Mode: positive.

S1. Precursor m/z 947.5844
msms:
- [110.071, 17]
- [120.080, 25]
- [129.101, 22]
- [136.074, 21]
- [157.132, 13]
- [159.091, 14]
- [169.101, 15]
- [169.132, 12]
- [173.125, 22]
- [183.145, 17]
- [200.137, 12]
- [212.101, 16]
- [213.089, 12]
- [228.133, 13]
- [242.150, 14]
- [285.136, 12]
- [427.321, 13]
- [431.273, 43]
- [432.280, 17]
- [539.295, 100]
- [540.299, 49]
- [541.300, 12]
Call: Fragments with one fitting formula: 169.101 C13H13+, 159.091 C10H11N2+, 120.080 C8H10N+. It comes off at 413 s.

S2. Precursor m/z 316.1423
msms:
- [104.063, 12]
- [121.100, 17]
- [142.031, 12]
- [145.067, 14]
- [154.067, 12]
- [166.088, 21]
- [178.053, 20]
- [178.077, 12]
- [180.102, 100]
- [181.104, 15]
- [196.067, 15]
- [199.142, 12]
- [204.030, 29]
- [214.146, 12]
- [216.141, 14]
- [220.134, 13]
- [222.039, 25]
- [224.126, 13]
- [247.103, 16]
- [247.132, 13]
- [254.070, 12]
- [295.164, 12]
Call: Fragments with one fitting formula: 121.100 C9H13+. It comes off at 422 s.

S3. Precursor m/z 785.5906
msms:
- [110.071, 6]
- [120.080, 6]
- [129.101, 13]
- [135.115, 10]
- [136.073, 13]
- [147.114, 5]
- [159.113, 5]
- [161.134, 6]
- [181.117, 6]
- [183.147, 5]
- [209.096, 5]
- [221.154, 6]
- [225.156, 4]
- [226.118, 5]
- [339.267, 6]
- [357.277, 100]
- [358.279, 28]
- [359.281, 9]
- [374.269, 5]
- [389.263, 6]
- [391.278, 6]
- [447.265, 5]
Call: Fragments with one fitting formula: 120.080 C8H10N+. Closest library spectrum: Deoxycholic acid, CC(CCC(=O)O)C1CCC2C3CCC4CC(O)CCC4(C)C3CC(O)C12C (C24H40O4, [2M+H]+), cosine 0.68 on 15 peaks; too weak to name it. It comes off at 427 s.

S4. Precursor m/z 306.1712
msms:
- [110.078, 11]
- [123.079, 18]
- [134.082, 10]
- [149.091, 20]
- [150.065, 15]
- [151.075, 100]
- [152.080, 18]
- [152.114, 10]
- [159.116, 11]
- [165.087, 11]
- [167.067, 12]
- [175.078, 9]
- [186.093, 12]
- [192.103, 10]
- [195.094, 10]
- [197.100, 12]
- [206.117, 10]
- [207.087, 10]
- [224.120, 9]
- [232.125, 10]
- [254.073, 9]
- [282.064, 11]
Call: Tentative composition C17H24NO4+. This scan alone may not settle the call. It comes off at 432 s.

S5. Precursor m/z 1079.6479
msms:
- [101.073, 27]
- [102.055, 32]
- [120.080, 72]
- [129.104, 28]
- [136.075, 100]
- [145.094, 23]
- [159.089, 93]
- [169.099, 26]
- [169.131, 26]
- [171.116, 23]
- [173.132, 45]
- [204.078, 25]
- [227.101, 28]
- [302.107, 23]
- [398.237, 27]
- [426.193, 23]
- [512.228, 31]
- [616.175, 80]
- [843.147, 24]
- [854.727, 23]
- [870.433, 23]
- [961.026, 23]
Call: Fragments with one fitting formula: 173.132 C13H17+, 171.116 C13H15+, 120.080 C8H10N+, 102.055 C4H8NO2+. It comes off at 434 s.

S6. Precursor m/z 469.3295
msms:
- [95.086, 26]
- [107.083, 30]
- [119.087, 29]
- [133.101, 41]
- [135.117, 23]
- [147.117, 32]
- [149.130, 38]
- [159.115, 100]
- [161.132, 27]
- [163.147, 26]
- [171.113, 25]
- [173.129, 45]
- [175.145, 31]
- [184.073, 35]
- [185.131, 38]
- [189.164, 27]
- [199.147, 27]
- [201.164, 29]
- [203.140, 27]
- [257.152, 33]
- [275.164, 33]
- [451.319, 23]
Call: Mass differences fit H2O to 451.319. Fragments with one fitting formula: 161.132 C12H17+, 147.117 C11H15+, 135.117 C10H15+, 133.101 C10H13+, 95.086 C7H11+. It comes off at 443 s.

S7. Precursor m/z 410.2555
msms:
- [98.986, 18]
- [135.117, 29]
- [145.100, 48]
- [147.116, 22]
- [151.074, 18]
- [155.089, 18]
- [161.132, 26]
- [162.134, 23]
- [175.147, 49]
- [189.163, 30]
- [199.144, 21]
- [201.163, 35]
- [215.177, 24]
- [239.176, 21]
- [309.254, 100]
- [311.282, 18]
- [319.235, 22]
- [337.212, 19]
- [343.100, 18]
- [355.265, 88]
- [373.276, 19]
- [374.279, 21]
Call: Mass differences fit HCl to 374.279. Fragments with one fitting formula: 161.132 C12H17+, 147.116 C11H15+, 145.100 C11H13+, 135.117 C10H15+. It comes off at 448 s.

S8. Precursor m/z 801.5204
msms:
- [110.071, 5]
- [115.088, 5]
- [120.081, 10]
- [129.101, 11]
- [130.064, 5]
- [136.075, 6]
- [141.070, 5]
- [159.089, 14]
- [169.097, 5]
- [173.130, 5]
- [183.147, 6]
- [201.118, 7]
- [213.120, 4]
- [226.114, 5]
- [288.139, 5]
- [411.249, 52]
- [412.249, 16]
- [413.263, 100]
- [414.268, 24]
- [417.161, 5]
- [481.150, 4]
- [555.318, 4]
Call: Fragments with one fitting formula: 130.064 C9H8N+, 120.081 C8H10N+. It comes off at 451 s.

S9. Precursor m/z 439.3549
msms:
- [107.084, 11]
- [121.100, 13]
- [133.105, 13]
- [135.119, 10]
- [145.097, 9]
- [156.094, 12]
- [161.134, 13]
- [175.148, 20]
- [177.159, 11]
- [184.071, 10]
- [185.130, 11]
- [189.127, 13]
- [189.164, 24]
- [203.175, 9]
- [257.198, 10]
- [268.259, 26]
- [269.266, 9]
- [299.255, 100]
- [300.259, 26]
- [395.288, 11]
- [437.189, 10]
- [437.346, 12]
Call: Tentative composition C30H47O2+. Much of the strong signal is not assigned to this ion. It comes off at 494 s.

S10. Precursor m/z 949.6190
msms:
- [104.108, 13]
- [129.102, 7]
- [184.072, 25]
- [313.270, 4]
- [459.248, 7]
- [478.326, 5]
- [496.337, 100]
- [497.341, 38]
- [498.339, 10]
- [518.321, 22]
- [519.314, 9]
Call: Fragments with one fitting formula: 104.108 C5H14NO+. It comes off at 522 s.

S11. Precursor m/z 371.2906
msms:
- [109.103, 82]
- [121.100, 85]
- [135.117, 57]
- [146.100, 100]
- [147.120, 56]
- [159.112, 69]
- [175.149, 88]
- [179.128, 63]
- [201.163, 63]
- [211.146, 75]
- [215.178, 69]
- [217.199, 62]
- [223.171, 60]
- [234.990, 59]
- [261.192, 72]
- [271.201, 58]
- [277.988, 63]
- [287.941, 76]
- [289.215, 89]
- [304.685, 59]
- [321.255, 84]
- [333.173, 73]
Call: Tentative composition C25H39O2+. This scan alone may not settle the call. It comes off at 547 s.

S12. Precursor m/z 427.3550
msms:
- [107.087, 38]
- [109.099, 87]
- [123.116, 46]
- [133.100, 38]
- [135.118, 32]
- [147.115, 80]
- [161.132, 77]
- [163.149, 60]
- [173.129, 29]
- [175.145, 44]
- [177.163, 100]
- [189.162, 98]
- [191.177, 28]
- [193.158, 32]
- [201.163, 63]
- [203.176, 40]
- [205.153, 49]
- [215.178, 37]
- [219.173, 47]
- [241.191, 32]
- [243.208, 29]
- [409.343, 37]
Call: Ion formula C29H47O2+; adduct and structure open. It comes off at 556 s.

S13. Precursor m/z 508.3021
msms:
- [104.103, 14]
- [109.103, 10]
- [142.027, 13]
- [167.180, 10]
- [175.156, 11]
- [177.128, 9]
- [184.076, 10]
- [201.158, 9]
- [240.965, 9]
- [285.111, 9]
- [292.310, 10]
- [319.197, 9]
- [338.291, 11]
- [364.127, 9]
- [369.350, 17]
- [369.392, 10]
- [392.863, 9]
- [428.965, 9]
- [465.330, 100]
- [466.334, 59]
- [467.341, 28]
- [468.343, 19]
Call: No annotation. It comes off at 590 s.

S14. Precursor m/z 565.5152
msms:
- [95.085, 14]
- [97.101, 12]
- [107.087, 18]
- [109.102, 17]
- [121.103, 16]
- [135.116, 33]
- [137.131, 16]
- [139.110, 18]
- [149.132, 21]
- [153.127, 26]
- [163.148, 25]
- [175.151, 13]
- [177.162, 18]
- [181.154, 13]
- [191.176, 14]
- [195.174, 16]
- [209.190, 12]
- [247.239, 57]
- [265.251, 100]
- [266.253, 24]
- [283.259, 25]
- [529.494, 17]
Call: Mass differences fit 2 H2O to 529.494. Fragments with one fitting formula: 163.148 C12H19+, 149.132 C11H17+, 135.116 C10H15+, 109.102 C8H13+, 97.101 C7H13+, 95.085 C7H11+. It comes off at 691 s.

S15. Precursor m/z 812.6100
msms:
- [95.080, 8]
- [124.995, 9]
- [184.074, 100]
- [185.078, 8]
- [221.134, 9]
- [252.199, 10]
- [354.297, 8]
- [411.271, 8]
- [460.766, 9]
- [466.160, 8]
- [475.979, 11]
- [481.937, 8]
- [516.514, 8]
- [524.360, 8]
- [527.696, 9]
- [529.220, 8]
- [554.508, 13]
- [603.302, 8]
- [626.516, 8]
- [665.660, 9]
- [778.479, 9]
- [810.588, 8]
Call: Likely the lipid PC 38:3 (C46H86NO8P, [M+H]+). It comes off at 720 s.
Peak assignments: 184.074 C5H15NO4P+; 354.297 C21H40NO3+; 516.514 C35H66NO+

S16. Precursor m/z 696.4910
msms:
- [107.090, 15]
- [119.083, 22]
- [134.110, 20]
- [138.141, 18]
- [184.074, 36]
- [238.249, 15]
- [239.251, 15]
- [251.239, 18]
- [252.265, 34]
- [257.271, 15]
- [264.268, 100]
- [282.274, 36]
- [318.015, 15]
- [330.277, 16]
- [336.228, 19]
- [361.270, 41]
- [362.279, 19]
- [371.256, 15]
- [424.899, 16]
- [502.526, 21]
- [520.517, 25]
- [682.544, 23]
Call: Tentative composition C39H71NO7P+. This scan alone may not settle the call. It comes off at 773 s.

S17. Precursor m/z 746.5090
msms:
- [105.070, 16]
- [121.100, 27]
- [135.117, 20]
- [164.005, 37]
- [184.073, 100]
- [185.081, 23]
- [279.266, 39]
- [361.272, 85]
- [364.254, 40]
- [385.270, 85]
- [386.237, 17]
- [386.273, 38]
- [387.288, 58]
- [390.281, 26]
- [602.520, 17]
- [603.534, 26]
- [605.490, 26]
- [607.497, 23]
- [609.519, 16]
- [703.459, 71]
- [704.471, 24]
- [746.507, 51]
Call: Tentative composition C43H73NO7P+. Class: Glycerophospholipids. It comes off at 802 s.
Peak assignments: 105.070 C8H9+; 121.100 C9H13+; 135.117 C10H15+; 184.073 C5H15NO4P+; 185.081 C9H13O4+; 279.266 C19H35O+; 361.272 C23H37O3+; 387.288 C25H39O3+; 603.534 C39H71O4+; 605.490 C41H65O3+; 609.519 C41H69O3+; 703.459 C40H66NO7P+•; 704.471 C41H69O7P+•; 746.507 C43H73NO7P+ (precursor)

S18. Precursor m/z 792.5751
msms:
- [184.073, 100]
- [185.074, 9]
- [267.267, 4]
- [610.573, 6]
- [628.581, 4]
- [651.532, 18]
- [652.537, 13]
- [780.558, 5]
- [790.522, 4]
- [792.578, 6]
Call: Tentative composition C42H83NO10P+. It comes off at 805 s.
Peak assignments: 184.073 C5H15NO4P+; 267.267 C18H35O+; 610.573 C38H76NO4+; 628.581 C38H79NO3P+; 651.532 C36H76O7P+; 792.578 C42H83NO10P+ (precursor)

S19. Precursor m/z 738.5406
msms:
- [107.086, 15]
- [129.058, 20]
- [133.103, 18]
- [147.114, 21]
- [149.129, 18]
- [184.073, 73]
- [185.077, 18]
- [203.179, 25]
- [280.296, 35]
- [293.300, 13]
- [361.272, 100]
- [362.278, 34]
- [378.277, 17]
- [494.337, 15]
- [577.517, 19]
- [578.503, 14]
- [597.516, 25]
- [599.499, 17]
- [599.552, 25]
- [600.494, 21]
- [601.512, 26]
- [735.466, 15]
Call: Tentative composition C42H77NO7P+. It comes off at 814 s.

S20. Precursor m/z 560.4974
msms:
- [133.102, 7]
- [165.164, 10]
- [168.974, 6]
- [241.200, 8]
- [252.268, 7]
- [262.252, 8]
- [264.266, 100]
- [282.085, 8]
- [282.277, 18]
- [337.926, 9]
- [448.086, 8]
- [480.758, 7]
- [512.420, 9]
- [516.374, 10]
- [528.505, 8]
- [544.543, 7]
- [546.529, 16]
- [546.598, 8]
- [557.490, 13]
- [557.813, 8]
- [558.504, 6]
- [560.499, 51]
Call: Tentatively the lipid Cer 36:4;O2 (C36H65NO3, [M+H]+). This scan alone may not settle the call. It comes off at 827 s.
Peak assignments: 165.164 C12H21+; 252.268 C17H34N+; 262.252 C18H32N+; 264.266 C18H34N+; 282.277 C18H36NO+; 560.499 C36H66NO3+ (precursor)

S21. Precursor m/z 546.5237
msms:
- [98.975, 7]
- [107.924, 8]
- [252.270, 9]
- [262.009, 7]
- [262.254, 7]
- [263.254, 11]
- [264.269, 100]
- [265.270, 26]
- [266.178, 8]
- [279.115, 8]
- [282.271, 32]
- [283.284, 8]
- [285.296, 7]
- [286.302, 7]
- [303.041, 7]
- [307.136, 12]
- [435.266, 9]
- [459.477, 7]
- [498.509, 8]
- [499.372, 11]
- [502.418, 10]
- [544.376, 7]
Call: Ion formula C36H68NO2+; adduct and structure open. Much of the strong signal is not assigned to this ion. It comes off at 830 s.

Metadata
Species: Mus musculus
Mass spectrometer: maXis
Preparation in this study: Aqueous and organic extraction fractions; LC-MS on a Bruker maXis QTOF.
Extract: aqueous
Data set: Mouse dataset
Tags: Mouse
